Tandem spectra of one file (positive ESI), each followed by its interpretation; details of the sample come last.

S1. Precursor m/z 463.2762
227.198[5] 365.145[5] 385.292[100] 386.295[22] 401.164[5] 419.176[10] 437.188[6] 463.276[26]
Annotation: Candidate ion formulas, none certain: C30H40O2P+, score 0.09. Elutes at 8.3 min.

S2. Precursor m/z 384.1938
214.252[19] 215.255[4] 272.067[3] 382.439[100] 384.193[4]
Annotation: Composition C24H27NNaO2+; not identified further. Another ion of the same compound would help confirm this. Much of the strong signal is not assigned to this ion. Elutes at 9.6 min.

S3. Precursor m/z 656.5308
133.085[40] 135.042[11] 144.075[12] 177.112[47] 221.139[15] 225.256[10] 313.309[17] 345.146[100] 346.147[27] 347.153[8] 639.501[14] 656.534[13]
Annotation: Likely formula C34H70O10 ([M+NH4]+, ion C34H74NO10+). Elutes at 10.5 min.

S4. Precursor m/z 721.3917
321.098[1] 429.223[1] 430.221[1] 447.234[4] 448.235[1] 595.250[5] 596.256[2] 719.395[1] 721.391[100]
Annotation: Candidate ion formulas, none certain: C42H57O10+, score 0.15. Elutes at 11.2 min.

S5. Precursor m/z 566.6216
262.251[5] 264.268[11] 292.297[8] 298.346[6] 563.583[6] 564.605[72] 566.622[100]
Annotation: Best ion formula, uncertain: C38H80NO+. This scan alone may not settle the call. Elutes at 11.3 min.

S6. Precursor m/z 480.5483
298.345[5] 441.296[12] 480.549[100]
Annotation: Best ion formula, uncertain: C33H70N+. This scan alone may not settle the call. Elutes at 11.6 min.

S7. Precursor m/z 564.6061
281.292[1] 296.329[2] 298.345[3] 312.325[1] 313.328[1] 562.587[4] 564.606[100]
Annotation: Best ion formula, uncertain: C38H78NO+. Estimated probability 0.72. Elutes at 11.8 min.
Fragment ions: 296.329 C20H42N+; 298.345 C20H44N+; 312.325 C20H42NO+; 564.606 C38H78NO+ (precursor)
Candidates, with the chance of each: dimethyl-octadecanoyl-octadecylazanium, CCCCCCCCCCCCCCCCCC[N+](C)(C)C(=O)CCCCCCCCCCCCCCCCC as [M]+, p=0.16; N-octadecylicosanamide, CCCCCCCCCCCCCCCCCCCC(=O)NCCCCCCCCCCCCCCCCCC as [M+H]+, p=0.04; not listed, p=0.80

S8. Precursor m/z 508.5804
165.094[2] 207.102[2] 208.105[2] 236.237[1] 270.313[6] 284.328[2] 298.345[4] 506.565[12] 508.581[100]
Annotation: Best ion formula, uncertain: C35H74N+. Elutes at 12.0 min.

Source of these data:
Source given for the study: Homo sapiens
Mass spectrometer: maXis
Material: child mattress dust
Health: no asthma
Data set: Mattress Dust
Repository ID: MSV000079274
